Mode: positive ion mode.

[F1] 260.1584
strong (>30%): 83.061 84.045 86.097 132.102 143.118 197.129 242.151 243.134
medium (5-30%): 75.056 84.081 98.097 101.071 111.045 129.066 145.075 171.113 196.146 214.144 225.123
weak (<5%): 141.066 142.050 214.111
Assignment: Small ions: 132.102 C6H14NO2+, 86.097 C5H12N+, 75.056 C2H7N2O+. Elutes at 1.0 min.

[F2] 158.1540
strong (>30%): 88.076 [C4H10NO+] 158.154 [precursor]
medium (5-30%): 84.081 [C5H10N+] 111.969 112.076 140.071 140.143 [C9H18N+]
weak (<5%): 88.040 98.061 112.112 116.071 126.055 129.979
Assignment: Best ion formula, uncertain: C9H20NO+. This spectrum alone may not be enough to confirm it. Confidence 0.74. Elutes at 1.1 min.

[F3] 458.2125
strong (>30%): 345.127 [C12H22N2NaO8+] 458.211 [precursor]
medium (5-30%): 142.048 [C4H9NNaO3+] 226.069 [C8H13NNaO5+] 232.155 [C11H22NO4+] 255.132 [C10H20N2NaO4+] 440.159
weak (<5%): 84.082 [C5H10N+] 116.071 [C5H10NO2+] 124.038 [C4H7NNaO2+] 126.055 [C6H8NO2+] 138.055 [C7H8NO2+] 181.059 [C6H10N2NaO3+] 211.106 [C8H16N2NaO3+] 237.121 [C10H18N2NaO3+] 239.101 [C9H16N2NaO4+] 242.100 [C9H17NNaO5+] 244.080 [C8H15NNaO6+] 257.111 [C9H18N2NaO5+] 299.121 [C11H20N2NaO6+] 301.137 [C11H22N2NaO6+] 345.169
Assignment: Likely formula C18H33N3O9 ([M+Na]+, ion C18H33N3NaO9+). Class: Organooxygen compounds. Another ion of the same compound would help confirm this. Confidence 0.89. Elutes at 1.2 min.

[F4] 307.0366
strong (>30%): 203.082 [C11H11N2O2+] 225.064 [C11H10N2NaO2+] 227.079 [C11H12N2NaO2+]
medium (5-30%): 102.092 157.076 [C10H9N2+] 236.972
weak (<5%): 84.081 96.006 130.087 148.096 152.056 195.006 210.053 [C11H9NNaO2+] 216.982 260.972 289.115
Assignment: Likely formula C11H12N2O5S ([M+Na]+, ion C11H12N2NaO5S+). Another ion of the same compound would help confirm this. Confidence 0.70. Elutes at 1.4 min.

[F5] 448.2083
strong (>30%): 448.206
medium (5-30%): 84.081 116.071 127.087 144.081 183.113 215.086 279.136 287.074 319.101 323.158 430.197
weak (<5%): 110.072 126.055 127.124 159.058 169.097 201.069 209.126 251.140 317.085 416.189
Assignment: Small ions: 144.081 C10H10N+, 127.124 C7H15N2+, 127.087 C6H11N2O+, 126.055 C6H8NO2+, 116.071 C5H10NO2+, 110.072 C5H8N3+, 84.081 C5H10N+. Elutes at 1.6 min.

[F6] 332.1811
strong (>30%): 86.097 [C5H12N+] 185.165 [C10H21N2O+] 199.144 [C10H19N2O2+] 227.139 [C11H19N2O3+] 245.150 [C11H21N2O4+]
medium (5-30%): 84.081 [C5H10N+] 106.051 [C3H8NO3+] 112.113 [C7H14N+] 116.071 [C5H10NO2+] 130.086 [C6H12NO2+] 142.123 [C8H16NO+] 145.061 [C5H9N2O3+] 213.160 [C11H21N2O2+] 215.141 314.169
weak (<5%): 114.128 120.067 136.062 163.072 170.119 [C9H16NO2+] 203.140 [C9H19N2O3+] 314.202
Assignment: Best ion formula, uncertain: C14H26N3O6+. Confidence 0.55. Elutes at 1.8 min.

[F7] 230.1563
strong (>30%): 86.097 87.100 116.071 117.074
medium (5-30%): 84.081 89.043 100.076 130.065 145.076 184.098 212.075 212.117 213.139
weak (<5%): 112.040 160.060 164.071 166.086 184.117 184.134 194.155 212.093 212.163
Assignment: Small ions: 100.076 C5H10NO+, 86.097 C5H12N+, 84.081 C5H10N+. Elutes at 2.1 min.

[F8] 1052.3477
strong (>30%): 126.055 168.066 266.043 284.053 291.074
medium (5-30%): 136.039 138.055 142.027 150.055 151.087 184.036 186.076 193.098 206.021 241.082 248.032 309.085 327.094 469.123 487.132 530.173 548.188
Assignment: Small ions: 151.087 C8H11N2O+, 138.055 C7H8NO2+, 126.055 C6H8NO2+. Elutes at 2.1 min.

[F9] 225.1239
strong (>30%): 161.108 [C10H13N2+] 207.113 [C11H15N2O2+]
medium (5-30%): 225.125 [precursor]
weak (<5%): 84.082 155.082 193.134 208.152
Assignment: Likely formula C11H16N2O3 ([M+H]+, ion C11H17N2O3+). A better scan would help confirm this. Confidence 0.72. Elutes at 2.2 min.

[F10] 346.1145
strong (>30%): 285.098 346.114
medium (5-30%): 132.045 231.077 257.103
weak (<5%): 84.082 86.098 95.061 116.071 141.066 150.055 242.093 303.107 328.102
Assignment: Unknown. Elutes at 2.3 min.

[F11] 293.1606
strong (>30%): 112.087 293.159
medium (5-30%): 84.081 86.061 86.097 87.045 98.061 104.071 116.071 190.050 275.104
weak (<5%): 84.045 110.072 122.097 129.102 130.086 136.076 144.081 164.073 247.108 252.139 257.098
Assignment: Tentative formulas, best first: C14H21N4O3+, score 0.44. Small ions: 116.071 C5H10NO2+, 112.087 C5H10N3+, 104.071 C4H10NO2+, 98.061 C5H8NO+, 87.045 C4H7O2+, 86.097 C5H12N+, 86.061 C4H8NO+, 84.081 C5H10N+. Elutes at 2.3 min.

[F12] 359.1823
strong (>30%): 200.092 [C9H14NO4+] 359.183 [precursor]
medium (5-30%): 84.081 [C5H10N+] 86.097 [C5H12N+] 116.071 [C5H10NO2+] 129.102 [C6H13N2O+] 154.086 [C8H12NO2+] 155.082 [C7H11N2O2+] 167.082 [C8H11N2O2+] 179.082 [C9H11N2O2+] 182.081 [C9H12NO3+] 199.180 [C11H23N2O+] 269.089 [C12H15NO6+•] 282.124 295.165 [C15H23N2O4+] 299.149 [C15H23O6+] 300.134 313.175 [C15H25N2O5+] 324.147 331.115 341.172 [C16H25N2O6+]
weak (<5%): 133.076 [C8H9N2+]
Assignment: Best ion formula, uncertain: C16H27N2O7+. Class: Carboxylic acids and derivatives. Confidence 0.55. Elutes at 2.3 min.

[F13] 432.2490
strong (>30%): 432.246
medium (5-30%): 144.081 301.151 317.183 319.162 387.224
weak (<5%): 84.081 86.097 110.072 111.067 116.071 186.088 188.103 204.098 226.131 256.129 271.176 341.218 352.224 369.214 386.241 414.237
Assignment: Small ions: 144.081 C10H10N+, 116.071 C5H10NO2+, 86.097 C5H12N+, 84.081 C5H10N+. Elutes at 2.4 min.

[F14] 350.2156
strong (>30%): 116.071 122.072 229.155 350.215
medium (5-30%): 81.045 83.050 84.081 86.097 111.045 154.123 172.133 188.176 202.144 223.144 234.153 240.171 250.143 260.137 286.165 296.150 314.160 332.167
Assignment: Small ions: 154.123 C9H16NO+, 122.072 C6H8N3+, 116.071 C5H10NO2+, 111.045 C6H7O2+, 86.097 C5H12N+, 84.081 C5H10N+, 83.050 C5H7O+, 81.045 C4H5N2+. Elutes at 2.5 min.

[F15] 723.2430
strong (>30%): 723.243 [precursor]
medium (5-30%): 352.100 [C14H19NNaO8+] 370.111 [C14H21NNaO9+] 622.194 [C23H37NNaO17+] 633.212 651.223 705.232 [C27H42N2NaO18+]
weak (<5%): 138.055 [C7H8NO2+] 244.080 [C8H15NNaO6+] 245.065 [C8H14NaO7+] 430.133 [C16H25NNaO11+] 448.145 471.158 489.171 490.155 502.153 [C19H29NNaO13+] 520.165 [C19H31NNaO14+] 543.182 [C21H32N2NaO13+] 550.174 [C20H33NNaO15+] 561.193 562.174 [C21H33NNaO15+] 573.192
Assignment: Likely formula C27H44N2O19 ([M+Na]+, ion C27H44N2NaO19+). Class: Organooxygen compounds. Another ion of the same compound would help confirm this. Confidence 0.72. Elutes at 2.7 min.

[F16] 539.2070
strong (>30%): 138.055 [C7H8NO2+] 168.066 [C8H10NO3+]
medium (5-30%): 96.045 [C5H6NO+] 126.055 [C6H8NO2+] 318.118 [C13H20NO8+]
weak (<5%): 98.061
Assignment: Likely formula C21H34N2O14 ([M+H]+, ion C21H35N2O14+). Class: Organooxygen compounds. Confidence 0.79. Elutes at 2.7 min.

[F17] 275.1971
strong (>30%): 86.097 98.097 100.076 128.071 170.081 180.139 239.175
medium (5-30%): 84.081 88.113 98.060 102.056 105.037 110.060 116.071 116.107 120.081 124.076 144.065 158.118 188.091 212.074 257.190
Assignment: Tentative formulas, best first: C13H27N2O4+, score 0.84. The first would be C13H26N2O4 as [M+H]+. Under C13H27N2O4+: main product ions: 239.175 C13H23N2O2+, 188.091 C8H14NO4+, 180.139 C11H18NO+, 158.118 C8H16NO2+, 144.065 C6H10NO3+, 128.071 C6H10NO2+, 124.076 C7H10NO+, 120.081 C8H10N+, 116.107 C6H14NO+, 116.071 C5H10NO2+, 110.060 C6H8NO+, 102.056 C4H8NO2+, 100.076 C5H10NO+, 98.097 C6H12N+, 98.060 C5H8NO+, 88.113 C5H14N+, 86.097 C5H12N+, 84.081 C5H10N+. Neutral losses: 2 H2O to 239.175. Elutes at 2.7 min.

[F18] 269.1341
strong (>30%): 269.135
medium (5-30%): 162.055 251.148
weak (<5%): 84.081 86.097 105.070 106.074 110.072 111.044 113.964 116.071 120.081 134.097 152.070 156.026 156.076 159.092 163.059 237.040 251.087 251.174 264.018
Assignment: Small ions: 156.076 C6H10N3O2+, 116.071 C5H10NO2+, 105.070 C8H9+, 86.097 C5H12N+, 84.081 C5H10N+. Elutes at 2.8 min.

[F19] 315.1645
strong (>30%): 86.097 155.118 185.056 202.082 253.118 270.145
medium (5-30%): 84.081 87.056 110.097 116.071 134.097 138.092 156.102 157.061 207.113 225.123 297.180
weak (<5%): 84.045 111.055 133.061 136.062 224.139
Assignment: Small ions: 156.102 C8H14NO2+, 155.118 C8H15N2O+, 134.097 C9H12N+, 116.071 C5H10NO2+, 110.097 C7H12N+, 87.056 C3H7N2O+, 86.097 C5H12N+, 84.081 C5H10N+. Elutes at 2.8 min.

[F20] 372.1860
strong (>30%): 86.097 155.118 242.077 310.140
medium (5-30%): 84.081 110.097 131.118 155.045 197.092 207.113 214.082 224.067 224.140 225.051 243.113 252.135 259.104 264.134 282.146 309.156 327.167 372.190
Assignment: Small ions: 155.118 C8H15N2O+, 155.045 C6H7N2O3+, 131.118 C6H15N2O+, 110.097 C7H12N+, 86.097 C5H12N+, 84.081 C5H10N+. Elutes at 2.9 min.

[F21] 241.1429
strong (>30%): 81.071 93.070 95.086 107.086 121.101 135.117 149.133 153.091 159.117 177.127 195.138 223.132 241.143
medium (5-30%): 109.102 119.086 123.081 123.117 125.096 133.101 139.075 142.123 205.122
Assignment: Neutral losses: H2O to 223.132, CH2O2 to 195.138, CH2O2 + H2O to 177.127, C6H10O4 to 95.086. Small ions: 149.133 C11H17+, 135.117 C10H15+, 133.101 C10H13+, 125.096 C8H13O+, 123.117 C9H15+, 123.081 C8H11O+, 121.101 C9H13+, 119.086 C9H11+, 109.102 C8H13+, 107.086 C8H11+, 95.086 C7H11+, 93.070 C7H9+, 81.071 C6H9+. Elutes at 3.0 min.

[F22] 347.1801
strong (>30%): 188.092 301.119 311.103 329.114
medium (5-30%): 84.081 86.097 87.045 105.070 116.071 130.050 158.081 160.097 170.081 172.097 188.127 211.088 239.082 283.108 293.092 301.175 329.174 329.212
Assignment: Best ion formula, uncertain: C15H27N2O7+. A better scan would help confirm this. Elutes at 3.2 min.

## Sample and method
Source: Mus musculus
MS platform: Q Exactive
Study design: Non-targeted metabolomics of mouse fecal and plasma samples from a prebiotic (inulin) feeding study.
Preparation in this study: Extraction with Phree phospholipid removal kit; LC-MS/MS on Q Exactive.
Treatment: inulin prebiotic
Extract: Phree phospholipid removal kit
Material: feces
Project: Plasma and Fecal Samples
